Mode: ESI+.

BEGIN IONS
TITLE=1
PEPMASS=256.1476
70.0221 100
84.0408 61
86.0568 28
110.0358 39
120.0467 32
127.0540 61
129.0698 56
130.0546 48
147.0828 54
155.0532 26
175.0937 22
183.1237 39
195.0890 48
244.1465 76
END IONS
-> Not annotated. Observed at 39 s.

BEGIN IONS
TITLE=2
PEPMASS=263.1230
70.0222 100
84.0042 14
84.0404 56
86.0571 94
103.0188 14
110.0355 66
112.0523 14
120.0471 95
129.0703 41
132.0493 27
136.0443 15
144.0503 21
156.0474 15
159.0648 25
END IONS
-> Not annotated. Observed at 41 s.

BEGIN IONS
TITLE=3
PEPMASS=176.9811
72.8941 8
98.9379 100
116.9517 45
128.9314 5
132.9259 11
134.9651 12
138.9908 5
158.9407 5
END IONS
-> Reads as inorganic or metal-containing ion. Observed at 5 s.

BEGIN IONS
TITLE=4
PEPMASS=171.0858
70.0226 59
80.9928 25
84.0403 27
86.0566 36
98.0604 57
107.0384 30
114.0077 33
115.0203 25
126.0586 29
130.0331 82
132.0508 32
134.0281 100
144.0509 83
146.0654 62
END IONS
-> No annotation. Observed at 54 s.

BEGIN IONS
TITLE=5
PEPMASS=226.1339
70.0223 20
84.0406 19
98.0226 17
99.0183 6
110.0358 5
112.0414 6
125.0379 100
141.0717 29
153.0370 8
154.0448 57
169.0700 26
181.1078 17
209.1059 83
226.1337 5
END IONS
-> Precursor loses NH3 to 209.1059. Observed at 19 s.

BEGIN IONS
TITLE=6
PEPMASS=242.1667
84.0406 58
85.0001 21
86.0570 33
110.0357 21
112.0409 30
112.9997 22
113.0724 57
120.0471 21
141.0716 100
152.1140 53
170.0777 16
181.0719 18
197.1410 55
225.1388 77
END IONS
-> Precursor loses NH3 to 225.1388. Observed at 30 s.

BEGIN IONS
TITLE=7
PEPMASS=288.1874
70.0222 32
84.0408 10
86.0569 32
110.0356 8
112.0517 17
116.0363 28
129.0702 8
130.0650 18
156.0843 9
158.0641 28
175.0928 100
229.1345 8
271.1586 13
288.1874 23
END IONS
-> Unassigned. Observed at 21 s.

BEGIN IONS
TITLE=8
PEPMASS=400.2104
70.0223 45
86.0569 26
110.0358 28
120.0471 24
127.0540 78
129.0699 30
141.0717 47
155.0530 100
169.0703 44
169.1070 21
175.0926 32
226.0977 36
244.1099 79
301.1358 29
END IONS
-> Small ions: 127.0540 C10H7+. Observed at 28 s.

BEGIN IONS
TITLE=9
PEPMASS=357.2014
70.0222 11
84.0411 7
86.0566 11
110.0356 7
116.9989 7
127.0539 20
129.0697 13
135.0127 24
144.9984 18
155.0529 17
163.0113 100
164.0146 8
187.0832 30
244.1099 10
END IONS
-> Small ions: 127.0539 C10H7+. Observed at 54 s.

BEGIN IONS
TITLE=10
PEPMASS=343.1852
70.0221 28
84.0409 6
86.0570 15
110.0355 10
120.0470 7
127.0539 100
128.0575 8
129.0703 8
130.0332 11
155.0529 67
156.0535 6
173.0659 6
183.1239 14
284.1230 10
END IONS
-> Small ions: 127.0539 C10H7+. Tentative formulas, best first: C20H27N2OS+, score 0.10. Observed at 51 s.

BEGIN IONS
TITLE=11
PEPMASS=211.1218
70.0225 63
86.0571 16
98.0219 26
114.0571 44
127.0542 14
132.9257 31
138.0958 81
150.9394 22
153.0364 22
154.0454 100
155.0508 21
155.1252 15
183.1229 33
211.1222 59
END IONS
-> Small ions: 127.0542 C10H7+. Observed at 4 s.

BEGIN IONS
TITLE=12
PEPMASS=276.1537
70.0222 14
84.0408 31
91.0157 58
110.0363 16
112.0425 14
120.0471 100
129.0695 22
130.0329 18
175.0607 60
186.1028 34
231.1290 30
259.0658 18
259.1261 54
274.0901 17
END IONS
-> Precursor loses NH3 to 259.1261. Observed at 39 s.

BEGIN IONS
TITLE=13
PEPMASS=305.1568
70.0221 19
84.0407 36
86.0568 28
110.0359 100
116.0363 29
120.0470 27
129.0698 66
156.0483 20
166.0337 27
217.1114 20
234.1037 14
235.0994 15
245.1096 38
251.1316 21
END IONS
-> No confident match or formula. Observed at 30 s.

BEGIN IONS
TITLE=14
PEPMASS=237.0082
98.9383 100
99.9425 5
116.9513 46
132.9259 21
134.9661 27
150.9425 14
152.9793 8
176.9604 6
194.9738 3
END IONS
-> Reads as inorganic or metal-containing ion. Observed at 10 s.

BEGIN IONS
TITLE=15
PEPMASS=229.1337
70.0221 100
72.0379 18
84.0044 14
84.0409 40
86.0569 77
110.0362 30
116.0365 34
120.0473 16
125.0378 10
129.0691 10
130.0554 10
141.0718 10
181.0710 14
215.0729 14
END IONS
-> No annotation. Observed at 30 s.

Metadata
Species: Paenibacillus
Acquired on: impact HD
Run details: medium: Nutrient Broth; treatment: coffee extract; material: bacterial culture extract; time: 96 h
Study: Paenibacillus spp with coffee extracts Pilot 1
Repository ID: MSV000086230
